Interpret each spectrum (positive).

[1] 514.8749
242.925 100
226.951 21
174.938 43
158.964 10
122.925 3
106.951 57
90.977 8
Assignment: Likely inorganic or metal-containing ion. (p = 0.80). Retention 107 s.

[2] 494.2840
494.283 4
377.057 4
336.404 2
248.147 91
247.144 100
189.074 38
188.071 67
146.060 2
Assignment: Composition C28H37N4O4+; not identified further. What was isolated is the M+1 isotope of that ion. (p = 0.94). Retention 220 s.

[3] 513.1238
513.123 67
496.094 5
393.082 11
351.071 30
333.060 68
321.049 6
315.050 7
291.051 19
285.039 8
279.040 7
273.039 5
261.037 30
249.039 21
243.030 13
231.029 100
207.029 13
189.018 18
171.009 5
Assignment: Mass differences fit C6H10O5 to 351.071, C6H12O6 to 333.060, C12H20O10 to 189.018. Candidate ion formulas, none certain: C16H26N4O13P+ 0.57. The first would be C16H25N4O13P as [M+H]+. If C16H26N4O13P+: fragments: 321.049 C10H14N2O8P+, 315.050 C10H12N4O6P+, 207.029 C10H7O5+. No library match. Retention 110 s.

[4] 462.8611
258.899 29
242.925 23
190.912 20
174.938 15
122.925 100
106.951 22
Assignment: Likely inorganic or metal-containing ion. (p = 0.80). Retention 107 s.

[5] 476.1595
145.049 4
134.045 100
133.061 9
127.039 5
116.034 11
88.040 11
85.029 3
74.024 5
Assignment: Best ion formula, uncertain: C16H30NO15+. This scan alone may not settle the call. (p = 0.85). Retention 112 s.
Fragment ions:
  127.039 C6H7O3+
  145.049 C6H9O4+

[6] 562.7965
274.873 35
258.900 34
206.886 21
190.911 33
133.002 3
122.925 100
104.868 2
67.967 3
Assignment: Likely inorganic or metal-containing ion. (p = 0.80). Retention 109 s.

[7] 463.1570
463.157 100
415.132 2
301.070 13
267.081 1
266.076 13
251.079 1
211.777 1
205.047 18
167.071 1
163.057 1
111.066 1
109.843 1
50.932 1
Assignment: [M+Na]+ of C21H28O10; best candidate, uncertain: COc1cc(C(O)C(CO)Oc2c(OC)cc(C(O)C(O)CO)cc2OC)ccc1O. This scan alone may not settle the call. (p = 0.58). Retention 211 s.
Fragment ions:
  167.071 C9H11O3+
  205.047 C9H10NaO4+
  266.076 C11H15NaO6+•
  463.157 precursor
Possible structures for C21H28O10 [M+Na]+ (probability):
  COc1cc(C(O)C(CO)Oc2c(OC)cc(C(O)C(O)CO)cc2OC)ccc1O: 58%
  other: 42%

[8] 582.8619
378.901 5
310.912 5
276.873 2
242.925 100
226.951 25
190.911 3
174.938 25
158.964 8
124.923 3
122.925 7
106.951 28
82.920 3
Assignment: Likely inorganic or metal-containing ion. (p = 0.80). Retention 108 s.

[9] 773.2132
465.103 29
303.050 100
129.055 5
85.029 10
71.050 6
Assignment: Ion C33H41O21+, likely [M+H]+ of C33H40O21; structure open. Likely class: Flavonoids. (p = 1.00). Retention 209 s.
Fragment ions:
  71.050 C4H7O+
  85.029 C4H5O2+
  129.055 C6H9O3+
  303.050 C15H11O7+
  465.103 C21H21O12+
Possible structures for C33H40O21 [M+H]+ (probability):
  CC1OC(OC2C(Oc3c(-c4ccc(O)c(O)c4)oc4cc(OC5OC(CO)C(O)C(O)C5O)cc(O)c4c3=O)OC(CO)C(O)C2O)C(O)C(O)C1O: 8%
  CC1OC(OCC2OC(Oc3c(-c4ccc(O)cc4)oc4cc(O)c(OC5OC(CO)C(O)C(O)C5O)c(O)c4c3=O)C(O)C(O)C2O)C(O)C(O)C1O: 4%
  CC1OC(OCC2OC(Oc3cc(O)c4c(=O)c(OC5OC(CO)C(O)C(O)C5O)c(-c5ccc(O)c(O)c5)oc4c3)C(O)C(O)C2O)C(O)C(O)C1O: 3%
  other: 85%

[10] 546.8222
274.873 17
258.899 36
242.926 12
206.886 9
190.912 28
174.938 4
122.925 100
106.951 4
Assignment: Likely inorganic or metal-containing ion. (p = 0.80). Retention 108 s.

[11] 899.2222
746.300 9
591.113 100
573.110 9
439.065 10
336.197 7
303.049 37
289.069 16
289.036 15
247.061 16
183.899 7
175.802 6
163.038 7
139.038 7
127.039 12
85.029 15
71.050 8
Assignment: Ion C42H43O22+, likely [M+H]+ of C42H42O22; structure open. Likely class: Flavonoids. (p = 0.73). Retention 225 s.
Fragment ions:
  71.050 C4H7O+
  85.029 C4H5O2+
  127.039 C6H7O3+
  139.038 C7H7O3+
  163.038 C9H7O3+
  247.061 C13H11O5+
  289.036 C14H9O7+
  289.069 C15H13O6+
  303.049 C15H11O7+
  439.065 C22H15O10+
  573.110 C23H25O17+
  591.113 C30H23O13+
Possible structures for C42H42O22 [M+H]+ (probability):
  CC1OC(OCC2OC(Oc3c(-c4ccc(O)c(O)c4)oc4c(C5c6c(O)cc(O)cc6OC(c6ccc(O)c(O)c6)C5O)c(O)cc(O)c4c3=O)C(O)C(O)C2O)C(O)C(O)C1O (in silico): 10%
  other: 90%

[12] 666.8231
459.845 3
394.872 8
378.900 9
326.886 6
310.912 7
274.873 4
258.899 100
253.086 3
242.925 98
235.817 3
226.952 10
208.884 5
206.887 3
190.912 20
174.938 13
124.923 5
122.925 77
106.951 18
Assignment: Likely inorganic or metal-containing ion. (p = 0.80). Retention 108 s.

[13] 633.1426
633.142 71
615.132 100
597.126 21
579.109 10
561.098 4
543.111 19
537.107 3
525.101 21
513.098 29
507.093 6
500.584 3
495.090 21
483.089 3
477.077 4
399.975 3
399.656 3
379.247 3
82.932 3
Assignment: [M+Na]+ of C27H30O16; probably Luteolin 6-C-glucoside 8-C-arabinoside, O=c1cc(-c2ccc(O)c(O)c2)oc2c(C3OC(CO)C(O)C(O)C3O)c(O)c(C3OC(CO)C(O)C(O)C3O)c(O)c12 or a near isomer. (p = 0.90). Retention 216 s.
Fragment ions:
  495.090 C23H20NaO11+
  513.098 C23H22NaO12+
  615.132 C27H28NaO15+ (H2O lost)
  633.142 precursor
Possible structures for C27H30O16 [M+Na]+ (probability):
  Luteolin 6-C-glucoside 8-C-arabinoside, O=c1cc(-c2ccc(O)c(O)c2)oc2c(C3OC(CO)C(O)C(O)C3O)c(O)c(C3OC(CO)C(O)C(O)C3O)c(O)c12: 29%
  other: 71%

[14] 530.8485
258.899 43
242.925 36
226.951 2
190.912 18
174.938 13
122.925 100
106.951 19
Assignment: Likely inorganic or metal-containing ion. (p = 0.80). Retention 107 s.

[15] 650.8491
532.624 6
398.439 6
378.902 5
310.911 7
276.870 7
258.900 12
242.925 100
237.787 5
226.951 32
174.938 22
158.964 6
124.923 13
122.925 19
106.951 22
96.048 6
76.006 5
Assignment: Likely inorganic or metal-containing ion. (p = 0.80). Retention 108 s.

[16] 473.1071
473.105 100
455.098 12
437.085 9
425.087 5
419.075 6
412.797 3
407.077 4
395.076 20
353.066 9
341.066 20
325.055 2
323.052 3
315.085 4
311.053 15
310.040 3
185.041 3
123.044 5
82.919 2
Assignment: Mass differences fit H2O to 455.098, 2 H2O to 437.085, C5H8O4 to 341.066, C6H10O5 to 311.053. Small ions: 123.044 C7H7O2+. Formula: undetermined. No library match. Retention 217 s.

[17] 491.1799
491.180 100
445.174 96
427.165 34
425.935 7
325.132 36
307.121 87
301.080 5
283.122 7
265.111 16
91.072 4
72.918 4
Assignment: Mass differences fit CH2O2 to 445.174, CH2O2 + H2O to 427.165. Candidate ion formulas, none certain: C25H28N2NaO7+ 0.09. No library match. Retention 175 s.

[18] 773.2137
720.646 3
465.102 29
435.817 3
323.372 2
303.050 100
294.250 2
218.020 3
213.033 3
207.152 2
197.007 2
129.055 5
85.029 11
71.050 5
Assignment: Ion C33H41O21+, likely [M+H]+ of C33H40O21; structure open. Likely class: Flavonoids. (p = 1.00). Retention 116 s.
Fragment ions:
  71.050 C4H7O+
  85.029 C4H5O2+
  129.055 C6H9O3+
  303.050 C15H11O7+
  465.102 C21H21O12+
Possible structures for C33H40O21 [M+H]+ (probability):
  CC1OC(OC2C(Oc3c(-c4ccc(O)c(O)c4)oc4cc(OC5OC(CO)C(O)C(O)C5O)cc(O)c4c3=O)OC(CO)C(O)C2O)C(O)C(O)C1O: 8%
  CC1OC(OCC2OC(Oc3c(-c4ccc(O)cc4)oc4cc(O)c(OC5OC(CO)C(O)C(O)C5O)c(O)c4c3=O)C(O)C(O)C2O)C(O)C(O)C1O: 4%
  CC1OC(OCC2OC(Oc3cc(O)c4c(=O)c(OC5OC(CO)C(O)C(O)C5O)c(-c5ccc(O)c(O)c5)oc4c3)C(O)C(O)C2O)C(O)C(O)C1O: 3%
  other: 85%

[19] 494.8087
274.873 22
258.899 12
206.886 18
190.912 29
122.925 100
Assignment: Likely inorganic or metal-containing ion. (p = 0.80). Retention 108 s.

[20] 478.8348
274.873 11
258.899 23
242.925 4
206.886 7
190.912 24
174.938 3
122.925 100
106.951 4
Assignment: Likely inorganic or metal-containing ion. (p = 0.80). Retention 108 s.

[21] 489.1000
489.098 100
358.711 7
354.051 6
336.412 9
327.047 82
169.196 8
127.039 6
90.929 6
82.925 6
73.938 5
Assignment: Mass differences fit C6H10O5 to 327.047. Small ions: 169.196 C12H25+. Candidate ion formulas, none certain: C16H26O15P+ 0.15. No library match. Retention 218 s.

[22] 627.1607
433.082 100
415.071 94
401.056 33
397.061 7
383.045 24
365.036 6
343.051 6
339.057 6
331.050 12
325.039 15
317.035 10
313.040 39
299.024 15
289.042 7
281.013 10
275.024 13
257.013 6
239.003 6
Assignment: Candidate ion formulas, none certain: C24H35O17S+ 0.45. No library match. Retention 111 s.

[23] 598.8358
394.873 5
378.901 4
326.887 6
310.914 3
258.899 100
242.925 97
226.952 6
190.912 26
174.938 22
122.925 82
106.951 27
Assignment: Likely inorganic or metal-containing ion. (p = 0.80). Retention 107 s.

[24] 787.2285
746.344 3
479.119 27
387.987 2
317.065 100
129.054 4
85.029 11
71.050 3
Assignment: Tentatively COc1cc(-c2oc3cc(OC4OC(COC5OC(C)C(O)C(O)C5O)C(O)C(O)C4O)cc(O)c3c(=O)c2OC2OC(CO)C(O)C(O)C2O)ccc1O or a related isomer (C34H42O21, [M+H]+). Likely class: Flavonoids. (p = 0.53). Retention 223 s.
Fragment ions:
  85.029 C4H5O2+
  129.054 C6H9O3+
  317.065 C16H13O7+
  479.119 C22H23O12+
Possible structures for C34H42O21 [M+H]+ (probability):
  COc1cc(-c2oc3cc(OC4OC(CO)C(O)C(O)C4O)cc(O)c3c(=O)c2OC2OC(COC3OC(C)C(O)C(O)C3O)C(O)C(O)C2O)ccc1O: 12%
  COc1cc(-c2oc3cc(OC4OC(CO)C(O)C(O)C4O)cc(O)c3c(=O)c2OC2OC(CO)C(O)C(O)C2OC2OC(C)C(O)C(O)C2O)ccc1O: 6%
  COc1cc(-c2oc3cc(OC4OC(COC5OC(C)C(O)C(O)C5O)C(O)C(O)C4O)cc(O)c3c(=O)c2OC2OC(CO)C(O)C(O)C2O)ccc1O: 5%
  COc1ccc(-c2oc3cc(OC4OC(CO)C(O)C(O)C4O)cc(O)c3c(=O)c2OC2OC(COC3OC(C)C(O)C(O)C3O)C(O)C(O)C2O)cc1O: 5%
  other: 72%

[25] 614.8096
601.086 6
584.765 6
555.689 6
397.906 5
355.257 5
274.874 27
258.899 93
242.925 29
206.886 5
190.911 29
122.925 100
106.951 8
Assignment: Likely inorganic or metal-containing ion. (p = 0.80). Retention 109 s.

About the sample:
Organism: Parryella filifolia
MS platform: Orbitrap Fusion
Study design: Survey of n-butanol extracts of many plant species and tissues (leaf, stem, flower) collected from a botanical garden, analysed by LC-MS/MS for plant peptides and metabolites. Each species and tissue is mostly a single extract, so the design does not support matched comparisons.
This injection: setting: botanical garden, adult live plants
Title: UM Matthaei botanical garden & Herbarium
Tags: Plant peptides
